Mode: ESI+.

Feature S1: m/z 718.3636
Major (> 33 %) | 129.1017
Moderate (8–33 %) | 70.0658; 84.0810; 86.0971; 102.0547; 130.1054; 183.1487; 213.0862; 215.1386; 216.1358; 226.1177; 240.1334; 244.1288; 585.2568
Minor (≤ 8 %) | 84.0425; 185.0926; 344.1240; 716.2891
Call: Small ions: 102.0547 C4H8NO2+, 86.0971 C5H12N+, 84.0810 C5H10N+, 70.0658 C4H8N+. Possible markers: 84.0810 (lysine or pipecolate immonium). RT 3.0 min.

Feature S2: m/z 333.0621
Major (> 33 %) | 333.0627 [precursor]
Moderate (8–33 %) | 156.0111 [C6H6NO2S+ loss of C6H8N3NaO2]; 156.0765
Minor (≤ 8 %) | 108.0445 [C6H6NO+]; 127.0499; 145.0496; 154.0624; 202.1041; 248.0550; 331.2079
Call: Tentatively Sulfadimethoxine, COc1cc(NS(=O)(=O)c2ccc(N)cc2)nc(OC)n1 or a related isomer (C12H14N4O4S, [M+Na]+). Likely class: Benzene and substituted derivatives. This scan alone may not settle the call. Estimated probability 0.59. RT 3.9 min.
Ranked candidates for C12H14N4O4S [M+Na]+: Sulfadimethoxine, COc1cc(NS(=O)(=O)c2ccc(N)cc2)nc(OC)n1 37%; Sulfadoxine, COc1ncnc(NS(=O)(=O)c2ccc(N)cc2)c1OC 27%; sulphamoprine, COc1cc(OC)nc(NS(=O)(=O)c2ccc(N)cc2)n1 7%; none of these 29%

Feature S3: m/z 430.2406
Major (> 33 %) | 159.0634 [C7H11O4+]; 216.1214 [C10H18NO4+]
Moderate (8–33 %) | 115.0375 [C5H7O3+]; 123.1156 [C9H15+]; 217.1244
Minor (≤ 8 %) | 81.0691; 84.0806; 99.0435 [C5H7O2+]; 102.0904 [C5H12NO+]; 124.1185; 160.0664; 176.0906; 202.1062; 242.1362 [C12H20NO4+ loss of C9H16O4]; 430.2394 [precursor]
Call: Likely COC(=O)CCC(=O)OCCN1C(C)(C)CC(OC(=O)CCC(=O)OC)CC1(C)C (C21H35NO8, [M+H]+). Estimated probability 0.78. RT 3.4 min.
Ranked candidates for C21H35NO8 [M+H]+: COC(=O)CCC(=O)OCCN1C(C)(C)CC(OC(=O)CCC(=O)OC)CC1(C)C 78%; none of these 22%

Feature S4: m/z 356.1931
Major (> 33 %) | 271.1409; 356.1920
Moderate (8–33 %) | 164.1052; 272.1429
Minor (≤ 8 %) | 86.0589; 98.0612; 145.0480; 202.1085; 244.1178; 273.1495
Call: Likely formula C18H27N3O3 ([M+Na]+, ion C18H27N3NaO3+). This ion alone may not settle the call. Estimated probability 0.84. RT 3.1 min.

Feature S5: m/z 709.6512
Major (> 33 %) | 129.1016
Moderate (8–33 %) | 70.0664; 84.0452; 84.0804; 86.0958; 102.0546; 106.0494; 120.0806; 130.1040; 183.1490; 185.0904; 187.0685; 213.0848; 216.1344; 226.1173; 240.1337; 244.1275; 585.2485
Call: Small ions: 120.0806 C8H10N+, 106.0494 C3H8NO3+, 102.0546 C4H8NO2+, 86.0958 C5H12N+, 84.0804 C5H10N+, 84.0452 C4H6NO+, 70.0664 C4H8N+. Possible markers: 84.0804 (lysine or pipecolate immonium). RT 3.1 min.

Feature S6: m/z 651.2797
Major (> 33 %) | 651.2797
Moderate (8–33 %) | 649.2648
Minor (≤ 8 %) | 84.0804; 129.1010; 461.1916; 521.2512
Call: Small ions: 84.0804 C5H10N+. Possible markers: 84.0804 (lysine or pipecolate immonium). RT 3.6 min.

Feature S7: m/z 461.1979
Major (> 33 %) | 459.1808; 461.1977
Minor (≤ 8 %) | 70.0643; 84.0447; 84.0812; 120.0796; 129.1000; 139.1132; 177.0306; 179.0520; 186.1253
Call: Small ions: 84.0812 C5H10N+, 84.0447 C4H6NO+, 70.0643 C4H8N+. Ranked ion formulas (unconfirmed): C26H29N4O2S+, score 0.10. RT 3.1 min.

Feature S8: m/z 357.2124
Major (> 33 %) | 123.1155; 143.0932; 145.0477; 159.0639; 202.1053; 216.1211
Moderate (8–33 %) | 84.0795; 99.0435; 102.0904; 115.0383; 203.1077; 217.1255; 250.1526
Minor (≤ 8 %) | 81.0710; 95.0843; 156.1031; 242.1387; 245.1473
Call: Probably not a sample metabolite as such: magnesium adduct ion, MgC17H34N2O2Cl+. Estimated probability 0.51. RT 3.4 min.

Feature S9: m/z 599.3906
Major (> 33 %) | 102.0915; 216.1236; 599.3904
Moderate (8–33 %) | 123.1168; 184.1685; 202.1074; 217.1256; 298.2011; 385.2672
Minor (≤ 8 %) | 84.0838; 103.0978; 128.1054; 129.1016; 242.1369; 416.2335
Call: Small ions: 123.1168 C9H15+, 103.0978 C3H11N4+. RT 3.0 min.

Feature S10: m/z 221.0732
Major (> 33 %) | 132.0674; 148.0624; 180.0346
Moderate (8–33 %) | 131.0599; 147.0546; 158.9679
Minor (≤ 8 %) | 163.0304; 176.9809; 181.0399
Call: Ranked ion formulas (unconfirmed): C11H13N2OS+, score 0.83. Top candidate: [M+H]+ of C11H12N2OS. Under C11H13N2OS+: assigned ions: 163.0304 C8H7N2S+, 147.0546 C8H7N2O+, 131.0599 C8H7N2+. RT 3.8 min.

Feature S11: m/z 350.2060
Major (> 33 %) | 123.1162 [C9H15+]; 145.0490 [C6H9O4+]; 202.1062 [C9H16NO4+ loss of C9H12N2]; 216.1209 [C10H18NO4+ loss of C8H10N2]
Moderate (8–33 %) | 81.0692 [C6H9+]; 84.0812 [C5H10N+]; 99.0436 [C5H7O2+]; 102.0899 [C5H12NO+]; 143.0936; 159.0641 [C7H11O4+ loss of C11H17N3]; 203.1105; 228.1226 [C11H18NO4+ loss of C7H10N2]
Minor (≤ 8 %) | 101.0229 [C4H5O3+]; 115.0376 [C5H7O3+]; 156.1018 [C8H14NO2+ loss of C10H14N2O2]; 162.0751 [C6H12NO4+ loss of C12H16N2]; 217.1257; 324.2128
Call: Likely formula C18H27N3O4 ([M+H]+, ion C18H28N3O4+). This scan alone may not settle the call. Estimated probability 0.74. RT 3.2 min.
Ranked candidates for C18H27N3O4 [M+H]+: Leu-Ala-Phe, CC(C)CC(N)C(=O)NC(C)C(=O)NC(Cc1ccccc1)C(=O)O 6%; Phe-Ala-Ile, CCC(C)C(NC(=O)C(C)NC(=O)C(N)Cc1ccccc1)C(=O)O 6%; Phe-Ile-Ala, CCC(C)C(NC(=O)C(N)Cc1ccccc1)C(=O)NC(C)C(=O)O 4%; Ala-Phe-Leu, CC(C)CC(NC(=O)C(Cc1ccccc1)NC(=O)C(C)N)C(=O)O 4%; Phe-Leu-Ala, CC(C)CC(NC(=O)C(N)Cc1ccccc1)C(=O)NC(C)C(=O)O 4%; none of these 76%

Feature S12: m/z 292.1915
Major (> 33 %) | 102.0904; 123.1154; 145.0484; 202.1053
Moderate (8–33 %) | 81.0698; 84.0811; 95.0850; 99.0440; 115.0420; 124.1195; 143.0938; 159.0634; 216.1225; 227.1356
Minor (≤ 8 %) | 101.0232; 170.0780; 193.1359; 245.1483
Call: Small ions: 84.0811 C5H10N+, 81.0698 C6H9+. RT 3.2 min.

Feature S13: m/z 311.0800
Major (> 33 %) | 108.0440 [C6H6NO+]; 156.0108 [C6H6NO2S+ loss of C6H9N3O2]; 156.0762 [C6H10N3O2+ loss of C6H5NO2S]
Moderate (8–33 %) | 92.0495 [C6H6N+]; 154.0606 [C6H8N3O2+ loss of C6H7NO2S]; 155.0679; 245.1025 [C12H13N4O2+ loss of H2O2S]; 311.0801 [precursor]
Minor (≤ 8 %) | 109.0471; 110.0596; 125.0580; 127.0494; 141.0525; 157.0133; 157.0791; 173.0576; 218.0223 [C6H8N3O4S+ loss of C6H7N]; 230.0789
Call: Likely Sulfadimethoxine, COc1cc(NS(=O)(=O)c2ccc(N)cc2)nc(OC)n1 (C12H14N4O4S, [M+H]+). Likely class: Benzene and substituted derivatives. Estimated probability 0.79. RT 3.9 min.
Ranked candidates for C12H14N4O4S [M+H]+: Sulfadimethoxine, COc1cc(NS(=O)(=O)c2ccc(N)cc2)nc(OC)n1 79%; sulphamoprine, COc1cc(OC)nc(NS(=O)(=O)c2ccc(N)cc2)n1 9%; Sulfadoxine, COc1ncnc(NS(=O)(=O)c2ccc(N)cc2)c1OC 5%; none of these 7%

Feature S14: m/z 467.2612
Major (> 33 %) | 467.2601 [precursor]
Moderate (8–33 %) | 382.2102
Minor (≤ 8 %) | 86.0980; 110.0699; 120.0801 [C8H10N+]; 139.1089 [C7H16NaO+]; 162.0216; 179.0504; 196.1184; 244.1194; 299.1403; 383.2142; 465.2288
Call: Likely formula C24H36N4O4 ([M+Na]+, ion C24H36N4NaO4+). This scan alone may not settle the call. Estimated probability 0.70. RT 3.1 min.
Ranked candidates for C24H36N4O4 [M+Na]+: CC(C)NC(=O)N1CCC(CC(=O)O)C(CCN2CC3CC(C2)c2cccc(=O)n2C3)C1 9%; CCCNC(=O)N(C)CC1Oc2ncc(C3=CCCC3)cc2C(=O)N(C(C)CO)CC1C 4%; none of these 87%

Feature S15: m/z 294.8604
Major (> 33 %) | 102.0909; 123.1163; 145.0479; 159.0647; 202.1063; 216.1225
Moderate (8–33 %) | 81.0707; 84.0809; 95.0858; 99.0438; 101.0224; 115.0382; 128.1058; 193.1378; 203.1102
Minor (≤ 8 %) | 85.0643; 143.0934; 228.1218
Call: Small ions: 84.0809 C5H10N+, 81.0707 C6H9+. Possible markers: 84.0809 (lysine or pipecolate immonium). RT 3.1 min.

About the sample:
Sample origin: Mus musculus
Acquired on: impact
Preparation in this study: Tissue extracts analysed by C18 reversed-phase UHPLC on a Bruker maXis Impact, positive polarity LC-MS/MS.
Method: C18 RP-UHPLC positive maXis Impact
Treatment: Trichomonas colonization
Material: uterus
Keywords: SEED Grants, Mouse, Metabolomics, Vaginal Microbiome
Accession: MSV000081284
